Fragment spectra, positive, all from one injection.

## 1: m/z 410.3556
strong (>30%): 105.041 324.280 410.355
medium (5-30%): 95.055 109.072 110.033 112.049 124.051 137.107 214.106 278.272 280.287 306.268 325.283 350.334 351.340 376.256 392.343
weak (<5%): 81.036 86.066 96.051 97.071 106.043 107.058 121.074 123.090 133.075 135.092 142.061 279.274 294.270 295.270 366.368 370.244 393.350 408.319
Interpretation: Precursor loses C2H4O2 to 350.334. Fragments with one fitting formula: 137.107 C8H13N2+. No confident formula. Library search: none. RT 5.6 min.

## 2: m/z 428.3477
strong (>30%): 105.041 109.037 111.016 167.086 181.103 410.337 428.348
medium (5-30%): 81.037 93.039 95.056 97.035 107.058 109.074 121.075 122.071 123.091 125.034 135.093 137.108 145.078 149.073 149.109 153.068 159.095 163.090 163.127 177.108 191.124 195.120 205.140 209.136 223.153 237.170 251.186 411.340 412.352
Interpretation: Precursor loses H2O to 410.337. Fragments with one fitting formula: 137.108 C8H13N2+, 122.071 C6H8N3+. No confident formula. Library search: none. RT 5.6 min.

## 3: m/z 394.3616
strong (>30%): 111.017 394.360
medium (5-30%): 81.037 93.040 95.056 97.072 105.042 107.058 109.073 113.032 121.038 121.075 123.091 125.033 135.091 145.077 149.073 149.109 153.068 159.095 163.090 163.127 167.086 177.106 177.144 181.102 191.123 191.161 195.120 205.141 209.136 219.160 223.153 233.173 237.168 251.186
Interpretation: Fragments with one fitting formula: 167.086 C13H11+, 135.091 C8H11N2+, 121.075 C7H9N2+. No confident formula. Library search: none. RT 5.6 min.

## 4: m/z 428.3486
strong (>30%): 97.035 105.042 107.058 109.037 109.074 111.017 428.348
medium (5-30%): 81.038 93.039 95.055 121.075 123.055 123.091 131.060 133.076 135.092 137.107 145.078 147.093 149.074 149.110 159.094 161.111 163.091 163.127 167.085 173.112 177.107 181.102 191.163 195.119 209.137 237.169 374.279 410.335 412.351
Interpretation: Fragments with one fitting formula: 137.107 C8H13N2+, 135.092 C8H11N2+, 133.076 C8H9N2+, 131.060 C8H7N2+. No confident formula. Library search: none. RT 5.6 min.

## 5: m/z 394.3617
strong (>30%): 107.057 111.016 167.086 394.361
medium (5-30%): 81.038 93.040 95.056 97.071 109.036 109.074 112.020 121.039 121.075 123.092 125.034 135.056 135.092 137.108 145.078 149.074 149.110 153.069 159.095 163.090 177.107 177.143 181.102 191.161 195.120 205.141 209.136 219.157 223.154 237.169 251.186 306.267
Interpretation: Fragments with one fitting formula: 137.108 C8H13N2+, 123.092 C7H11N2+. No confident formula. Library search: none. RT 5.6 min.

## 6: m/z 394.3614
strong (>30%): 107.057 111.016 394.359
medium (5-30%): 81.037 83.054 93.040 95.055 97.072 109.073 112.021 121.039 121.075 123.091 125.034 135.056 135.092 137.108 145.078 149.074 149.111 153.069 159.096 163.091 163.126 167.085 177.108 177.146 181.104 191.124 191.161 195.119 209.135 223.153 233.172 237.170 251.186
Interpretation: Fragments with one fitting formula: 135.092 C8H11N2+, 123.091 C7H11N2+. No confident formula. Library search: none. RT 5.7 min.

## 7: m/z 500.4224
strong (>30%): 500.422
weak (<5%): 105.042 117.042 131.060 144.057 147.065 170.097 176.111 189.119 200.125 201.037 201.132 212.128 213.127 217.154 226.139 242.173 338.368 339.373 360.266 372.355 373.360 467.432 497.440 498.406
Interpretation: Precursor loses C6H10O5 to 338.368. Fragments with one fitting formula: 170.097 C12H12N+, 147.065 C6H11O4+, 131.060 C8H7N2+. No confident formula. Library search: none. RT 5.8 min.

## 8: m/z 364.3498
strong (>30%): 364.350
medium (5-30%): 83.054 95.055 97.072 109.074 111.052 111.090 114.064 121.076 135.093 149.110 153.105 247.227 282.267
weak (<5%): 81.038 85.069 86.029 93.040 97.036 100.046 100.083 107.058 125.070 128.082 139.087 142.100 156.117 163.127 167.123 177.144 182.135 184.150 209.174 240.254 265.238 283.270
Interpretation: Fragments with one fitting formula: 139.087 C7H11N2O+, 128.082 C5H10N3O+, 121.076 C7H9N2+. No confident formula. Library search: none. RT 5.8 min.

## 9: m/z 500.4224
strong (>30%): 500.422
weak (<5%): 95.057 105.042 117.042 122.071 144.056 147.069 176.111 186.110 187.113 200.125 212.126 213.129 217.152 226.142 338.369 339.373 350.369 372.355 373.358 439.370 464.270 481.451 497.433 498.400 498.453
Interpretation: Precursor loses C6H10O5 to 338.369. Fragments with one fitting formula: 122.071 C6H8N3+. No confident formula. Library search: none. RT 5.9 min.

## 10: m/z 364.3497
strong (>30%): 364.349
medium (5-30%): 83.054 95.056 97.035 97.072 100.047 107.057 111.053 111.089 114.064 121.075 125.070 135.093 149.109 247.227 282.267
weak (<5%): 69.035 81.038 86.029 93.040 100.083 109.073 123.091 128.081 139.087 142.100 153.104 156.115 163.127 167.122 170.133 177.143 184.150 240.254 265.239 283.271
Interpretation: Fragments with one fitting formula: 128.081 C5H10N3O+. No confident formula. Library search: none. RT 5.9 min.

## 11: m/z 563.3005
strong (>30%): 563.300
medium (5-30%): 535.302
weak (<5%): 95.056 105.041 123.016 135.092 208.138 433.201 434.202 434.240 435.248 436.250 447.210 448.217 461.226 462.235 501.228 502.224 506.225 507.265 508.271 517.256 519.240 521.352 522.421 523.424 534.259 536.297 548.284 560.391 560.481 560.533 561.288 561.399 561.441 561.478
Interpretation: Precursor loses C2H6O to 517.256. Fragments with one fitting formula: 135.092 C8H11N2+. No confident formula. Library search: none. RT 6.1 min.

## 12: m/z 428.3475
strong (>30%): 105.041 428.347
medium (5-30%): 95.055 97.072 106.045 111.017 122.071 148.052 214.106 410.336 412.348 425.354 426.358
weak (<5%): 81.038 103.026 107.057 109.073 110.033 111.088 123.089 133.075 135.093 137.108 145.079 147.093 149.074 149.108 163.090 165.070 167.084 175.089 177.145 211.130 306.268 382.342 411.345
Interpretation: Precursor loses H2O to 410.336. Fragments with one fitting formula: 122.071 C6H8N3+. No confident formula. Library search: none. RT 6.1 min.

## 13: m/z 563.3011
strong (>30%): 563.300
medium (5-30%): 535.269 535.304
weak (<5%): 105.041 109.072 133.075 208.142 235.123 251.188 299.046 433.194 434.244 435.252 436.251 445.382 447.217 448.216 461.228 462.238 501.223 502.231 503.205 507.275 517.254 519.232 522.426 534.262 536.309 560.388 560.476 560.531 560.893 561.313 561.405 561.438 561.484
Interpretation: Precursor loses CO to 535.304, C2H4 to 535.269. Fragments with one fitting formula: 133.075 C8H9N2+. No confident formula. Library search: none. RT 6.1 min.

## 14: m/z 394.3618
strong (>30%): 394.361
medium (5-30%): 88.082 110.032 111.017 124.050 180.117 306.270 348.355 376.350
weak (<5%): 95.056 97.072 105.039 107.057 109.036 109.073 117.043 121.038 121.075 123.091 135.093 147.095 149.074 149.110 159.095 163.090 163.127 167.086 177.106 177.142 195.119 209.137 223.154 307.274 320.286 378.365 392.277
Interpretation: Precursor loses H2O to 376.350, CH2O2 to 348.355. Fragments with one fitting formula: 124.050 C5H6N3O+. No confident formula. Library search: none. RT 6.2 min.

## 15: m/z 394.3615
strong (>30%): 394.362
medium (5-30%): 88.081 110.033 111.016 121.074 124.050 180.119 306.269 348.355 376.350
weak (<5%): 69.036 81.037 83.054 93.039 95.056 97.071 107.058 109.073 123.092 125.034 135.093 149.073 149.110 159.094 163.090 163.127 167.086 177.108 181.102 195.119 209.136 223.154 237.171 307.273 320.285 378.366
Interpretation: Precursor loses H2O to 376.350, CH2O2 to 348.355. Fragments with one fitting formula: 167.086 C13H11+, 124.050 C5H6N3O+. No confident formula. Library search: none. RT 6.2 min.

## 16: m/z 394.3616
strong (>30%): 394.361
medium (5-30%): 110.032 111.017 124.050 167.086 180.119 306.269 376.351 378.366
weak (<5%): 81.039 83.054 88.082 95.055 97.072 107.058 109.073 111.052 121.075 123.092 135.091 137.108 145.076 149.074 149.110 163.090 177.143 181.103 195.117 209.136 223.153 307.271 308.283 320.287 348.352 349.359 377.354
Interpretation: Precursor loses H2O to 376.351. Fragments with one fitting formula: 145.076 C9H9N2+, 137.108 C8H13N2+, 135.091 C8H11N2+, 123.092 C7H11N2+, 121.075 C7H9N2+. No confident formula. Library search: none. RT 6.3 min.

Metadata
Sample origin: Moorena bouillonii
Instrument: impact HD
Setting: Guam
Latitude and longitude as deposited: 13.32 N, 144.65 E
Material: cyanobacterial biomass
Shrimp association: shrimp
Extract: dichloromethane-methanol (2:1)
Dataset: Moorena bouillonii extracts
MassIVE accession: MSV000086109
